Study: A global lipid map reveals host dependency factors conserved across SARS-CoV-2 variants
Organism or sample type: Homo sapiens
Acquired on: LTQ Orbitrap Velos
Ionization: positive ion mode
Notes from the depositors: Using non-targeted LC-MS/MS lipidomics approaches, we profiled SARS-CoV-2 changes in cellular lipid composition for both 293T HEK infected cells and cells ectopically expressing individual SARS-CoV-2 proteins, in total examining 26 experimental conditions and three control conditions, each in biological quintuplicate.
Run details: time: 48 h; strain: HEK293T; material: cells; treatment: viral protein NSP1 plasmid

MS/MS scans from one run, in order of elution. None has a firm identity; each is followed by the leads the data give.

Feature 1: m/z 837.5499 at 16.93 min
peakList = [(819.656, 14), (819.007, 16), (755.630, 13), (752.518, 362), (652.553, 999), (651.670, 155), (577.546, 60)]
Tentatively the lipid PS 40:6 (C46H78NO10P, [M+H]+). What was isolated is the M+1 isotope of that ion.

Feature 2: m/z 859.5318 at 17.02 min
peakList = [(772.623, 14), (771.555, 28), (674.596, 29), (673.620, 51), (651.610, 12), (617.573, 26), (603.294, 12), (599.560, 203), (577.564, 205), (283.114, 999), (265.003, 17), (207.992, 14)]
Ion formula C43H81NaO13P+; adduct and structure open. This scan alone may not settle the call.

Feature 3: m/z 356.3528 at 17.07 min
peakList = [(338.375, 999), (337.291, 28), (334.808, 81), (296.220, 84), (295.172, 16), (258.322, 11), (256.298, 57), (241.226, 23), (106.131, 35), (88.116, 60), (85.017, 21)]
Ion formula C22H46NO2+; adduct and structure open. Much of the strong signal is not assigned to this ion.

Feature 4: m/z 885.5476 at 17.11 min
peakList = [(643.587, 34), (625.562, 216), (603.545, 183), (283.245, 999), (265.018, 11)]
Tentative composition C45H83NaO13P+. This scan alone may not settle the call. Much of the strong signal is not assigned to this ion.

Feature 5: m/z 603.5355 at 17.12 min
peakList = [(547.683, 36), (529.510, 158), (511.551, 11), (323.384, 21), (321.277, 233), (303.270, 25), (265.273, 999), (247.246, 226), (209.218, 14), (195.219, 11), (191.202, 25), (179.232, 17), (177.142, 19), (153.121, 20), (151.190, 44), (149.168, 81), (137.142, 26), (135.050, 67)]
Tentative composition C39H71O4+. Much of the strong signal is not assigned to this ion.

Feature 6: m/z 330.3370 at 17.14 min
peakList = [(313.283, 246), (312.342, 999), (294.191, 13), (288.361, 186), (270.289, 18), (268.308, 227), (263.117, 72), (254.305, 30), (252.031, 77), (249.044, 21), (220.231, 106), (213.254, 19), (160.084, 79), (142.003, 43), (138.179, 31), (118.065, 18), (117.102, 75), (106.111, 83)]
Tentative composition C20H44NO2+. Much of the strong signal is not assigned to this ion.

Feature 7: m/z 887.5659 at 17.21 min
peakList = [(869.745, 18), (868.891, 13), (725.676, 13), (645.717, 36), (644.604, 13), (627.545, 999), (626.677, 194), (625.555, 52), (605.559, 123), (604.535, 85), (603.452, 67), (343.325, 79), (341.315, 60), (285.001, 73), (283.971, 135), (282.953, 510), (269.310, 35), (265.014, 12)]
Tentative composition C47H84O13P+. This scan alone may not settle the call.

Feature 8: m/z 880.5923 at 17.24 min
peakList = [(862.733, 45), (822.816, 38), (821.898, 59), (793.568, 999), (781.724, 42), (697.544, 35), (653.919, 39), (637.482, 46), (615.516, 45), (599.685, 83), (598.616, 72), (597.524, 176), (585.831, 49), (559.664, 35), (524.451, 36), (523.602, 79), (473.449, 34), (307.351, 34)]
Tentative composition C45H87NO13P+.

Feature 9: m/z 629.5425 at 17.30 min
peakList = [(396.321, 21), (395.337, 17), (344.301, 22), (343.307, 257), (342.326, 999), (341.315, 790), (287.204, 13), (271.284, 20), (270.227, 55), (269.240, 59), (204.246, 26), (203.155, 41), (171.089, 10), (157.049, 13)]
Tentative composition C41H71O4+. What was isolated is the M+2 isotope of that ion.

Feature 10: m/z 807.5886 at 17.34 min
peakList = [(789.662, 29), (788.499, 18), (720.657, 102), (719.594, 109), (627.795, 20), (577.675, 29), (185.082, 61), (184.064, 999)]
Probably PC 34:2;O2, C42H80NO10P, as [M+NH4]+. This scan alone may not settle the call.
Peaks: 719.594 C41H84O7P+ (CN2O3 lost); 185.082 C9H13O4+; 184.064 C11H8N2O+•

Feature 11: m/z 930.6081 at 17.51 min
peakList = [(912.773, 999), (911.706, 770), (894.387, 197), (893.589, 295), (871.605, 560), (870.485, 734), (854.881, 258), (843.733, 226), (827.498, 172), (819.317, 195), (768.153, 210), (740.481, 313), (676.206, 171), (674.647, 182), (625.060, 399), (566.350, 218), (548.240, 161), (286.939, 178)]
Tentative composition C49H89NO13P+.

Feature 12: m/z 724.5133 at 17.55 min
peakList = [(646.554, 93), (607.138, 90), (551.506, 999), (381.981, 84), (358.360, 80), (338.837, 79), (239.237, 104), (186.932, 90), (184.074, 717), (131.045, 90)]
Tentative composition C37H75NO10P+.
Peaks: 551.506 C35H67O4+; 239.237 C16H31O+; 184.074 C5H15NO4P+

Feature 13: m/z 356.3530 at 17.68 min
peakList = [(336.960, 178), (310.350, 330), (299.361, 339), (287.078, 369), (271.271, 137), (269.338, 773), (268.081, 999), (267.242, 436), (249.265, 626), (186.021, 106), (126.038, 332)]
Tentative composition C22H46NO2+. Much of the strong signal is not assigned to this ion.

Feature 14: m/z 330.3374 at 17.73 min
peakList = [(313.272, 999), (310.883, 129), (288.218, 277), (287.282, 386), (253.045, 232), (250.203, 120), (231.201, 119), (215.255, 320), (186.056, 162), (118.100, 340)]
Ion formula C20H44NO2+; adduct and structure open. Much of the strong signal is not assigned to this ion.

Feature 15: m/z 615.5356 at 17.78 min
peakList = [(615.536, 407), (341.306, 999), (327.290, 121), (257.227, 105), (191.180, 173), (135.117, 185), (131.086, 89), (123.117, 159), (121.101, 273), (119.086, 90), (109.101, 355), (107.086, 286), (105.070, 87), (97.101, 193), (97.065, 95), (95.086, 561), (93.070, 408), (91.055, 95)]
Tentative composition C40H71O4+.
Peaks: 615.536 precursor; 341.306 C21H41O3+; 327.290 C20H39O3+; 257.227 C19H29+; 191.180 C14H23+; 135.117 C10H15+; 131.086 C10H11+; 123.117 C9H15+; 121.101 C9H13+; 119.086 C9H11+; 109.101 C8H13+; 107.086 C8H11+; 105.070 C8H9+; 97.101 C7H13+; 97.065 C6H9O+; 95.086 C7H11+; 93.070 C7H9+; 91.055 C7H7+

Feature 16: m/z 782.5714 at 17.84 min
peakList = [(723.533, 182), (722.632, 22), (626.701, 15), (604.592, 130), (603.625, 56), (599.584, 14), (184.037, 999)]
Probably PC 36:4, C44H80NO8P, as [M+H]+.
Peaks: 723.533 C42H76O7P+ (C2H5NO lost); 184.037 C4H11NO5P+

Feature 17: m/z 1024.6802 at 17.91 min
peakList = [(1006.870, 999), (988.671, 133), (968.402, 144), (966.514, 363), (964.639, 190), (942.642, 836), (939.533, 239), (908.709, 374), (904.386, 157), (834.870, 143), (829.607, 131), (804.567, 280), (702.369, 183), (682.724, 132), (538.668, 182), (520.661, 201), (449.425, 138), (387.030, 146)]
Tentative composition C52H98NO18+. This scan alone may not settle the call.

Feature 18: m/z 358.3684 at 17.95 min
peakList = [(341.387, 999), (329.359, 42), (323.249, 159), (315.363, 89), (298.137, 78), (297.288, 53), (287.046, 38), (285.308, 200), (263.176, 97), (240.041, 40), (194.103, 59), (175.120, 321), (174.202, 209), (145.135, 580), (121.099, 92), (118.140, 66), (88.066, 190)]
Tentative composition C22H48NO2+. Much of the strong signal is not assigned to this ion.

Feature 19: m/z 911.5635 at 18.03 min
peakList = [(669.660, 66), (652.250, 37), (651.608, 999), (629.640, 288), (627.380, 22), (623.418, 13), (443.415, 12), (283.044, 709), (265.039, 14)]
Ion C47H85NaO13P+, likely [M+Na]+ of C47H85O13P; structure open. This scan alone may not settle the call.

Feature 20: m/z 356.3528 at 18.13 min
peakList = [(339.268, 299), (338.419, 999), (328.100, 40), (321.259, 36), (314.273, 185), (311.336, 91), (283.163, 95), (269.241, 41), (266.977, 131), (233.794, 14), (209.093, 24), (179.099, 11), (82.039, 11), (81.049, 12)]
Tentative composition C22H46NO2+. Much of the strong signal is not assigned to this ion.

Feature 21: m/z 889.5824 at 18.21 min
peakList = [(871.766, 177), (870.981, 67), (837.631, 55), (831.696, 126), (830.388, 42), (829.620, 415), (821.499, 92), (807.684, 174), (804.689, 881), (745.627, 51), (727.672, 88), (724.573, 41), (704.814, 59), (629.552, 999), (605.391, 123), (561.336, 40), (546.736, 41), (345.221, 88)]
Tentatively the lipid PI 38:3 (C47H85O13P, [M+H]+).

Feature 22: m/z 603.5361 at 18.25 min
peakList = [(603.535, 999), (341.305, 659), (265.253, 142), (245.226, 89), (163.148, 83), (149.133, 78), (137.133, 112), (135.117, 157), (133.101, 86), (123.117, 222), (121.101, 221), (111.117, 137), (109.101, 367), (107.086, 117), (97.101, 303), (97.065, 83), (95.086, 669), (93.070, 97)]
Ion C39H71O4+, likely [M+H-H2O]+ of C39H72O5; structure open. Likely class: Glycerolipids.
Peaks: 603.535 precursor; 341.305 C21H41O3+; 265.253 C18H33O+; 245.226 C18H29+; 163.148 C12H19+; 149.133 C11H17+; 137.133 C10H17+; 135.117 C10H15+; 133.101 C10H13+; 123.117 C9H15+; 121.101 C9H13+; 111.117 C8H15+; 109.101 C8H13+; 107.086 C8H11+; 97.101 C7H13+; 97.065 C6H9O+; 95.086 C7H11+; 93.070 C7H9+

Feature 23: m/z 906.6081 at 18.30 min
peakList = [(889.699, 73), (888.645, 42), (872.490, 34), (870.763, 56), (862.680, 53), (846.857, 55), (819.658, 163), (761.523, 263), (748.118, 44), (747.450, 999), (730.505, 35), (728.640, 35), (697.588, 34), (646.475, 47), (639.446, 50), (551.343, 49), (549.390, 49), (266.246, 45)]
Tentative composition C47H89NO13P+.

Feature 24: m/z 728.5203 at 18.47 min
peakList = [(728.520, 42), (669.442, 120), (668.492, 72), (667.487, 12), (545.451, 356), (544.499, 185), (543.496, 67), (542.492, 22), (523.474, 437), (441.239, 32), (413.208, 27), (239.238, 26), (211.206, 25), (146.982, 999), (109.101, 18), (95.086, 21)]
Ion C38H76NNaO8P+, likely [M+Na]+ of C38H76NO8P; structure open. Likely class: Glycerophospholipids.
Peaks: 728.520 precursor; 523.474 C33H63O4+; 146.982 C2H5NaO4P+

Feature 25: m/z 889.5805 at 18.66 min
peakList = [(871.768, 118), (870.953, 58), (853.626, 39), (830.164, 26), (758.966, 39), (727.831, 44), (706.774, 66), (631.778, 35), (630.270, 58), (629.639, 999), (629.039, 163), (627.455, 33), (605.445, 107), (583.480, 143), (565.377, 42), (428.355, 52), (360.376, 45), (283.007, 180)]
Tentative composition C47H86O13P+. This scan alone may not settle the call. Much of the strong signal is not assigned to this ion.
